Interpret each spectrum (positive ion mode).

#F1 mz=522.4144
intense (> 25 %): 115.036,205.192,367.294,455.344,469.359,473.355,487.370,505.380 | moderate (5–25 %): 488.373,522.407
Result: The ion is C31H56NO5+. This ion alone may not settle the call. Elutes at 742 s.

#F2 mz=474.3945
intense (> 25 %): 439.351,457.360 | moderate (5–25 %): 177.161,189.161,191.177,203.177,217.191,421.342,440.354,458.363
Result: The ion is C30H52NO3+. A better scan would help confirm this. Elutes at 743 s.

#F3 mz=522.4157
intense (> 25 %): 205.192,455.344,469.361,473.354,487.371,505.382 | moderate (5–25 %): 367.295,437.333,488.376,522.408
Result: Best ion formula, uncertain: C31H56NO5+. This ion alone may not settle the call. Elutes at 745 s.

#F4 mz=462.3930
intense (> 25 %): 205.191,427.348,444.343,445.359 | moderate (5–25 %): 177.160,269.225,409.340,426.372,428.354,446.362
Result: The ion is C29H52NO3+. A better scan would help confirm this. Elutes at 745 s.

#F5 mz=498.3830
intense (> 25 %): 419.344,463.337 [C28H47O5+],463.368,481.342,498.381 [C28H52NO6+ precursor] | moderate (5–25 %): 351.319,375.319,439.348,445.361,464.337 [C27H46NO5+]
Result: Best ion formula, uncertain: C28H52NO6+. A better scan would help confirm this. Elutes at 746 s.

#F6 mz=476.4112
intense (> 25 %): 441.367 [C30H49O2+] | moderate (5–25 %): 191.176,205.192,219.208,235.165,299.269,317.279,423.355,442.370,459.374
Result: C30H54NO3+; most likely C30H50O3 as [M+NH4]+. No structure assigned. A better scan would help confirm this. Elutes at 746 s.

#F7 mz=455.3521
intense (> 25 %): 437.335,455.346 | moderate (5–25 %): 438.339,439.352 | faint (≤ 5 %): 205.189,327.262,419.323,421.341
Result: The ion is C30H47O3+. A better scan would help confirm this. Elutes at 749 s.

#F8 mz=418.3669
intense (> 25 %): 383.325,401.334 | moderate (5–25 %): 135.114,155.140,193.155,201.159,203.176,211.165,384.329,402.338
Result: Best ion formula, uncertain: C27H48NO2+. This ion alone may not settle the call. Elutes at 749 s.

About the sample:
Sample origin: Euphorbia platyclada
Acquired on: Maxis II q-TOF
Preparation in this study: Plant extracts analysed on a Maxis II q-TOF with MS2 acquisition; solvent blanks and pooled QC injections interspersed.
Project: Various plant parts
